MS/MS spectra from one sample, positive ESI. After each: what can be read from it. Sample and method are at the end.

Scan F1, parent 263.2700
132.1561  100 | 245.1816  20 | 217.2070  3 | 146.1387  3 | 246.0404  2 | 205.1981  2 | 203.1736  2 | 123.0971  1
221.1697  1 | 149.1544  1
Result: Best ion formula, uncertain: C14H35N2O2+. A better scan would help confirm this. Some main peaks are unassigned, so the spectrum may be mixed. Retention time: 827 s.

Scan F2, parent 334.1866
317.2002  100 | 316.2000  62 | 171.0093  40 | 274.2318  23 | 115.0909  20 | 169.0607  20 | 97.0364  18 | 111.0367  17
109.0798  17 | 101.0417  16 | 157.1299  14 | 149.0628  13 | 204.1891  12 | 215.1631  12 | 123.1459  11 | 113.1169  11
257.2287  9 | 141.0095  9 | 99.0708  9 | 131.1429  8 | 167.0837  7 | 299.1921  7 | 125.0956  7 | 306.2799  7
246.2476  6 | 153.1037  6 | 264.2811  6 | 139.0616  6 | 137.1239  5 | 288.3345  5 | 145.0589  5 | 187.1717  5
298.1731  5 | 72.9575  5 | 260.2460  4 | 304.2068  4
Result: Fragments with one fitting formula: 169.0607 C7H9N2O3+, 139.0616 C5H7N4O+, 131.1429 C8H19O+. No formula scored well. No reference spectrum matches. Retention time: 830 s.

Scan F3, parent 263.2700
132.1384  100 "C7H18NO+" | 104.9923  9 | 245.1538  6 | 245.2268  4 | 245.1173  3 | 123.0806  3 | 203.1068  2 | 245.1902  2
137.0963  2 | 217.1226  2 | 217.1592  2 | 146.1544  2 | 109.1012  2 | 175.1117  2 | 205.1214  2 | 221.1177  1
121.1013  1 | 205.0859  1 | 123.1169  1 | 95.0855  1 | 161.1323  1 | 151.1119  1 | 203.1422  1 | 151.0758  1
Result: Best ion formula, uncertain: C14H35N2O2+. Retention time: 826 s.

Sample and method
MS platform: LTQ Velos ETD
Study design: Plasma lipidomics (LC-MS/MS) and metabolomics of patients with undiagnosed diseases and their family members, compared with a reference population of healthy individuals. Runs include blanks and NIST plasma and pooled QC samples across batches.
This injection: run type: pooled QC; method: LC-MS/MS lipidomics, positive mode
Study: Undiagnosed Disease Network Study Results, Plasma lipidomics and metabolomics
